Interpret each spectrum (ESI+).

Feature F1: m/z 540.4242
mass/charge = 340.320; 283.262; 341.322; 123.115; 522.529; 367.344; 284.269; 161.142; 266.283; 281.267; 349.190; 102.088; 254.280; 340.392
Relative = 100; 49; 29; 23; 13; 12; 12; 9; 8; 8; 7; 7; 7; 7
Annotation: Likely formula C31H57NO6 ([M+H]+, ion C31H58NO6+). Estimated probability 0.78. RT 8.2 min.
Structure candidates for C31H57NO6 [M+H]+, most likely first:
- CCCCCCCCCCCCCCCC(=O)OCCN1C(C)(C)CC(OC(=O)CCC(=O)O)CC1(C)C (in silico) (0.23)
- not listed (0.77)
Peak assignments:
- 340.392 = C23H50N+
- 340.320 = C21H42NO2+
- 283.262 = C18H35O2+
- 266.283 = C18H36N+
- 123.115 = C9H15+

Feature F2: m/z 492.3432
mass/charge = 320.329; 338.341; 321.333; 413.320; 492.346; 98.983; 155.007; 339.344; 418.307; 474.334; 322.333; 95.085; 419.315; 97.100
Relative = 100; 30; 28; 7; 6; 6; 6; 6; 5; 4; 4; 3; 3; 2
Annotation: Probably LPE O-20:2, C25H50NO6P, as [M+H]+. Estimated probability 0.88. RT 7.7 min.
Peak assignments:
- 492.346 = C25H51NO6P+ precursor
- 418.307 = C22H45NO4P+ loss of C3H6O2
- 338.341 = C22H44NO+
- 320.329 = C22H42N+
- 98.983 = H4O4P+

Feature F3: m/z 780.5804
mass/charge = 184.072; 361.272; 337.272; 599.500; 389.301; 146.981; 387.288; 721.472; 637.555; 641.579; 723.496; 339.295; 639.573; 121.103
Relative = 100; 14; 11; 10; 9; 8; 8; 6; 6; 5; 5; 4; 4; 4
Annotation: Ion formula probably C45H83NO7P+. RT 8.4 min.
Peak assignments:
- 641.579 = C43H77O3+
- 637.555 = C43H73O3+
- 599.500 = C39H67O4+
- 389.301 = C25H41O3+
- 387.288 = C25H39O3+
- 361.272 = C23H37O3+
- 337.272 = C21H37O3+

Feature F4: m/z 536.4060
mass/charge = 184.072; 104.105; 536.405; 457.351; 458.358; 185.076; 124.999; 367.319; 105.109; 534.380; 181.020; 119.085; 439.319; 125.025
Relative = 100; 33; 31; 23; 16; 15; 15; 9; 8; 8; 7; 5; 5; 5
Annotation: A weak lead: LPC O-20:1, C28H58NO6P, [M+H]+. Estimated probability 0.52. RT 7.8 min.
Peak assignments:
- 536.405 = C28H59NO6P+ precursor
- 367.319 = C23H43O3+
- 124.999 = C2H6O4P+
- 119.085 = C9H11+
- 104.105 = C5H14NO+

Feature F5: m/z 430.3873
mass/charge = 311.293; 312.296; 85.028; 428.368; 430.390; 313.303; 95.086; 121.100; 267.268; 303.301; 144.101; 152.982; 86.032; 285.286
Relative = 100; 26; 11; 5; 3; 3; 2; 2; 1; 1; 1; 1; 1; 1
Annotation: Ion formula probably C25H52NO4+. Estimated probability 0.87. RT 8.4 min.
Structure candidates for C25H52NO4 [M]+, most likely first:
- bis(2-hydroxyethyl)-methyl-(2-octadecanoyloxyethyl)azanium, CCCCCCCCCCCCCCCCCC(=O)OCC[N+](C)(CCO)CCO (0.45)
- not listed (0.55)
Peak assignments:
- 430.390 = C25H52NO4+ precursor
- 311.293 = C20H39O2+
- 85.028 = C4H5O2+

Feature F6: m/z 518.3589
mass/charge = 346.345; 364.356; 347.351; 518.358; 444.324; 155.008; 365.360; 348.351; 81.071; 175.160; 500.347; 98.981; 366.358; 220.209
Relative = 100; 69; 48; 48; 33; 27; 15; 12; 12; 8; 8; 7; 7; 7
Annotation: Likely formula C27H52NO6P ([M+H]+, ion C27H53NO6P+). Likely class: Glycerophospholipids. Estimated probability 0.89. RT 7.9 min.
Peak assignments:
- 518.358 = C27H53NO6P+ precursor
- 500.347 = C27H51NO5P+ loss of H2O
- 444.324 = C24H47NO4P+ loss of C3H6O2
- 364.356 = C24H46NO+
- 346.345 = C24H44N+

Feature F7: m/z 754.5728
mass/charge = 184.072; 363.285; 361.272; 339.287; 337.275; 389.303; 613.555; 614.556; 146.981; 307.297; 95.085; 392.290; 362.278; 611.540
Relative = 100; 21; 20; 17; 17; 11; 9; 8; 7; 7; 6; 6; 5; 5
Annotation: Ion formula probably C43H81NO7P+. Likely class: Glycerophospholipids. Estimated probability 0.72. RT 7.8 min.
Peak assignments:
- 614.556 = C37H77NO3P+
- 613.555 = C41H73O3+
- 611.540 = C41H71O3+
- 389.303 = C25H41O3+
- 363.285 = C23H39O3+
- 361.272 = C23H37O3+
- 339.287 = C21H39O3+
- 337.275 = C24H35N+•
- 307.297 = C21H39O+
- 95.085 = C7H11+

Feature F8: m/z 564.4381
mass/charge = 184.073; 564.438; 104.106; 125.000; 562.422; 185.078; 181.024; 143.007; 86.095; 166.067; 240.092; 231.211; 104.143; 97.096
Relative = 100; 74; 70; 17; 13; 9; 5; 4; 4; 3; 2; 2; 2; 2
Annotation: A weak lead: LPC O-22:1, C30H62NO6P, [M+H]+. Estimated probability 0.93. RT 8.5 min.
Peak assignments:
- 564.438 = C30H63NO6P+ precursor
- 181.024 = C5H10O5P+
- 125.000 = C2H6O4P+
- 104.106 = C5H14NO+
- 86.095 = C5H12N+

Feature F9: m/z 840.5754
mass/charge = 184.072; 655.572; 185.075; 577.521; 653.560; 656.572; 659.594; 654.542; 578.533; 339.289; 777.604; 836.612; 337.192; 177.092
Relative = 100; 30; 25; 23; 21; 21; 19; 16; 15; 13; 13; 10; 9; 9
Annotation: Probably PS 40:4, C46H82NO10P, as [M+H]+. Estimated probability 0.75. RT 8.3 min.
Peak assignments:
- 659.594 = C43H79O4+
- 656.572 = C39H79NO4P+
- 655.572 = C40H80O4P+
- 653.560 = C40H78O4P+
- 577.521 = C40H67NO+•
- 339.289 = C21H39O3+

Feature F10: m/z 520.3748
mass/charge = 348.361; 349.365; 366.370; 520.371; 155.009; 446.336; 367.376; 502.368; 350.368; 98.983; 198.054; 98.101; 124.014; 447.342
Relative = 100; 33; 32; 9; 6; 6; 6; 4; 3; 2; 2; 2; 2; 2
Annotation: Probably LPE O-22:2, C27H54NO6P, as [M+H]+. Estimated probability 0.89. RT 8.5 min.
Peak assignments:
- 520.371 = C27H55NO6P+ precursor
- 446.336 = C24H49NO4P+ loss of C3H6O2
- 366.370 = C24H48NO+
- 348.361 = C24H46N+
- 155.009 = C3H8O5P+

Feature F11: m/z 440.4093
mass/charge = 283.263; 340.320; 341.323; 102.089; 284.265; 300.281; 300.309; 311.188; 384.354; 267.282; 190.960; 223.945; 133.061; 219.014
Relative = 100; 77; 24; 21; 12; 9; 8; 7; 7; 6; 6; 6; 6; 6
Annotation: Ion formula probably C27H54NO3+. A better scan would help confirm this. Estimated probability 0.70. RT 8.0 min.
Peak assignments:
- 340.320 = C21H42NO2+
- 283.263 = C18H35O2+

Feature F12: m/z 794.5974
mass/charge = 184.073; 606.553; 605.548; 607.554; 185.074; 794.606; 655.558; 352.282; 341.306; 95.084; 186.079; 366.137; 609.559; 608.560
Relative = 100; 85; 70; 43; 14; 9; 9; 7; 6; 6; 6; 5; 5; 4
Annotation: Ion formula probably C46H85NO7P+. A better scan would help confirm this. Estimated probability 0.66. RT 8.1 min.
Peak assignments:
- 794.606 = C46H85NO7P+ precursor
- 605.548 = C39H73O4+
- 352.282 = C21H38NO3+
- 95.084 = C7H11+

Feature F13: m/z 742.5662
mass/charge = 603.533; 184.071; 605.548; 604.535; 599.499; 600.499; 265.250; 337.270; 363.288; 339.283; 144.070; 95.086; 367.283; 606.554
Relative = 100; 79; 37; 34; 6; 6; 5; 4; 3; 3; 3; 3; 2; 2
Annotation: Likely formula C42H80NO7P ([M+H]+, ion C42H81NO7P+). Likely class: Glycerophospholipids. Estimated probability 0.86. RT 8.2 min.
Peak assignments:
- 605.548 = C39H73O4+
- 603.533 = C39H71O4+
- 599.499 = C39H67O4+
- 337.270 = C21H37O3+
- 265.250 = C18H33O+

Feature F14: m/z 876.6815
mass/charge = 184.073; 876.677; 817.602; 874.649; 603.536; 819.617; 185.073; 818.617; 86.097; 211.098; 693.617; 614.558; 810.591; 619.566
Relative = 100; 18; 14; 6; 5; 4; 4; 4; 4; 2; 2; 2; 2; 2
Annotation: Probably PC O-44:6, C52H94NO7P, as [M+H]+. Estimated probability 0.76. RT 8.2 min.
Peak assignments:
- 876.677 = C52H95NO7P+ precursor
- 819.617 = C49H88O7P+ loss of C3H7N
- 817.602 = C49H86O7P+ loss of C3H9N

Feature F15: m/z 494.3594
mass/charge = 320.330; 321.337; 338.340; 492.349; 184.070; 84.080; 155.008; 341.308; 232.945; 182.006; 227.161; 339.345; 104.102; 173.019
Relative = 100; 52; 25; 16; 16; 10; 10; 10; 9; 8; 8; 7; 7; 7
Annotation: Probably LPE O-20:1, C25H52NO6P, as [M+H]+. Estimated probability 0.78. RT 7.7 min.
Peak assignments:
- 341.308 = C24H39N+•
- 338.340 = C22H44NO+
- 320.330 = C22H42N+
- 227.161 = C13H23O3+
- 173.019 = C3H10O6P+
- 84.080 = C5H10N+

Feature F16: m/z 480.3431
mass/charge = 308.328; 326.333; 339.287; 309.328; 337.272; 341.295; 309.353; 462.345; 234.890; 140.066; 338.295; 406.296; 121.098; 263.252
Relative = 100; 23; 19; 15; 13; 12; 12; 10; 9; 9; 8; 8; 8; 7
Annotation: Ion formula probably C24H51NO6P+. Estimated probability 0.79. RT 7.9 min.
Peak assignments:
- 339.287 = C21H39O3+
- 337.272 = C21H37O3+
- 308.328 = C21H42N+

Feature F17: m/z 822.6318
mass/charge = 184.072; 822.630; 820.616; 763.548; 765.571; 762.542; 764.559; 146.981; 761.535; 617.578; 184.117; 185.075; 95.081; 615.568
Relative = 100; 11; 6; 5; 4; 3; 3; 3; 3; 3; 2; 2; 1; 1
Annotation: A weak lead: PC O-40:5, C48H88NO7P, [M+H]+. A better scan would help confirm this. Estimated probability 0.68. RT 8.2 min.

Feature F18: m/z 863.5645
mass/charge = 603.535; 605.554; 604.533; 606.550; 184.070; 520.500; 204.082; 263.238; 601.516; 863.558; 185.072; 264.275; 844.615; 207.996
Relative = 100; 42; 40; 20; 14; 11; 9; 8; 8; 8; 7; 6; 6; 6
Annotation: Likely formula C45H83O13P ([M+H]+, ion C45H84O13P+). Likely class: Glycerophospholipids. Estimated probability 0.75. RT 8.0 min.
Peak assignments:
- 863.558 = C45H84O13P+ precursor
- 603.535 = C39H71O4+
- 601.516 = C39H69O4+
- 520.500 = C38H64+•

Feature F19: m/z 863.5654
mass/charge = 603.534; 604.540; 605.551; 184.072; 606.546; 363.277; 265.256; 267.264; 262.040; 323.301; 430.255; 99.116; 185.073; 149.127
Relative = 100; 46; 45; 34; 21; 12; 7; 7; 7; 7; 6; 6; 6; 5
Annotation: Low-mass fragments fit 149.127 C6H17N2O2+, 99.116 C7H15+. RT 8.3 min.

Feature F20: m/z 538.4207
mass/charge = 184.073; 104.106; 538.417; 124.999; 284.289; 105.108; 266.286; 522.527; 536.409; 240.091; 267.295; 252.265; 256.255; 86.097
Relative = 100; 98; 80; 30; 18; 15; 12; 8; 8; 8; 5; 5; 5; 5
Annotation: Ion formula C28H61NO6P+; adduct and structure open. RT 8.4 min.

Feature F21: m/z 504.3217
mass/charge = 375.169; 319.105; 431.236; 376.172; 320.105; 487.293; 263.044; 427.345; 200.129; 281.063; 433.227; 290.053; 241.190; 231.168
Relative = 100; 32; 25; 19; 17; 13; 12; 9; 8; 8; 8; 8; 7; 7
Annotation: Ion formula probably C29H47NO4P+. This ion alone may not settle the call. Estimated probability 0.77. RT 8.3 min.
Peak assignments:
- 487.293 = C29H44O4P+ loss of NH3
- 375.169 = C21H28O4P+
- 319.105 = C17H20O4P+
- 263.044 = C13H12O4P+

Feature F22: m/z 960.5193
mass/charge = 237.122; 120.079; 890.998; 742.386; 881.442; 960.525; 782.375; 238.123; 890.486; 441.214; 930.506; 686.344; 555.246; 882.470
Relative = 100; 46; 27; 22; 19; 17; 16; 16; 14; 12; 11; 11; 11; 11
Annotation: Losses from the precursor: CH2O to 930.506, C6H6 to 882.470. RT 7.9 min.

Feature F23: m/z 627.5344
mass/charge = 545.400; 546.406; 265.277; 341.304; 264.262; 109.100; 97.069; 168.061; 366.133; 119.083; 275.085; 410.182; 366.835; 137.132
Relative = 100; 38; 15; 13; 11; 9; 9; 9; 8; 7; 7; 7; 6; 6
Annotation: Ion formula probably C41H71O4+. Much of the strong signal is not assigned to this ion. RT 7.8 min.

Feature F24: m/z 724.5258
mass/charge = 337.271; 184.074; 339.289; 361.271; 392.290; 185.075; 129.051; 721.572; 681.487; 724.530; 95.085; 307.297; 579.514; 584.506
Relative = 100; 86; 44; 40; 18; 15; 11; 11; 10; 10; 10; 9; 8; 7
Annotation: Ion formula probably C41H75NO7P+. Estimated probability 0.83. RT 7.8 min.
Peak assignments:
- 724.530 = C41H75NO7P+ precursor
- 579.514 = C40H67O2+
- 361.271 = C23H37O3+
- 339.289 = C21H39O3+
- 337.271 = C21H37O3+
- 307.297 = C21H39O+
- 95.085 = C7H11+

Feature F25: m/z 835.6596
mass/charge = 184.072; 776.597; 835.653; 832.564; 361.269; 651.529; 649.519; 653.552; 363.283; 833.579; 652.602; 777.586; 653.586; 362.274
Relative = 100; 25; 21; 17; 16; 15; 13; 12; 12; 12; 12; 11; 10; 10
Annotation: Ion formula C47H93N2NaO6P+; adduct and structure open. A better scan would help confirm this. Estimated probability 0.90. RT 8.5 min.
Peak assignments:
- 835.653 = C47H93N2NaO6P+ precursor
- 777.586 = C43H83N2NaO6P+ loss of C4H10

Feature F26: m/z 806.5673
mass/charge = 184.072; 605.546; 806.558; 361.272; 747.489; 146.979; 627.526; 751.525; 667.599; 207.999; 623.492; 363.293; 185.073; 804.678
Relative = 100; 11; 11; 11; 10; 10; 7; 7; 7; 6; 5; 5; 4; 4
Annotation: Likely formula C46H80NO8P ([M+H]+, ion C46H81NO8P+). Likely class: Glycerophospholipids. A better scan would help confirm this. Estimated probability 0.87. RT 8.2 min.
Peak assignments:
- 806.558 = C46H81NO8P+ precursor
- 751.525 = C43H76O8P+ loss of C3H5N
- 747.489 = C43H72O8P+ loss of C3H9N
- 667.599 = C45H79O3+
- 605.546 = C39H73O4+
- 361.272 = C23H37O3+
- 207.999 = C5H7NO6P+

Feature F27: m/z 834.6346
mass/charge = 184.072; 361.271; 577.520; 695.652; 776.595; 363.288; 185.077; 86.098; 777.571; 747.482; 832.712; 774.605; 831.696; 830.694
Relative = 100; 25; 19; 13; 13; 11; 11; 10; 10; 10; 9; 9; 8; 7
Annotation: Likely formula C49H88NO7P ([M+H]+, ion C49H89NO7P+). Likely class: Glycerophospholipids. Estimated probability 0.79. RT 8.0 min.
Peak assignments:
- 777.571 = C46H82O7P+ loss of C3H7N
- 776.595 = C46H83NO6P+ loss of C3H6O
- 774.605 = C47H85NO5P+ loss of C2H4O2
- 577.520 = C40H67NO+•
- 363.288 = C23H39O3+
- 361.271 = C23H37O3+

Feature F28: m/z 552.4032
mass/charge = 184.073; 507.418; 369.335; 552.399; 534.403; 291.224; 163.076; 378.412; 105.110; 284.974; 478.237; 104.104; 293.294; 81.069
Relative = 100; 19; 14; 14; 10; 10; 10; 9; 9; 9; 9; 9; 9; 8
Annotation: Likely formula C28H58NO7P ([M+H]+, ion C28H59NO7P+). Likely class: Glycerophospholipids. Estimated probability 0.84. RT 8.2 min.
Peak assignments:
- 552.399 = C28H59NO7P+ precursor
- 369.335 = C23H45O3+
- 81.069 = C6H9+

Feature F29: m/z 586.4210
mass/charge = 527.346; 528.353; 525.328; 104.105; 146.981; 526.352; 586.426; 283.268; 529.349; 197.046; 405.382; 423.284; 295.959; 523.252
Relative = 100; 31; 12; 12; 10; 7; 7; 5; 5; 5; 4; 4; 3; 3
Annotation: Probably LPC O-22:1, C30H62NO6P, as [M+Na]+. Estimated probability 0.77. RT 8.5 min.
Peak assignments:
- 527.346 = C27H53NaO6P+ loss of C3H9N
- 146.981 = C2H5NaO4P+

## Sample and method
Source: Homo sapiens
MS platform: maXis
Clinical group: cystic fibrosis
Method: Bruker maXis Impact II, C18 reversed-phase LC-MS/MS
Extract: ethyl acetate and methanol
Material: sputum
Data set: Longitudinal CF Sputum Samples
Keywords: Cystic Fibrosis
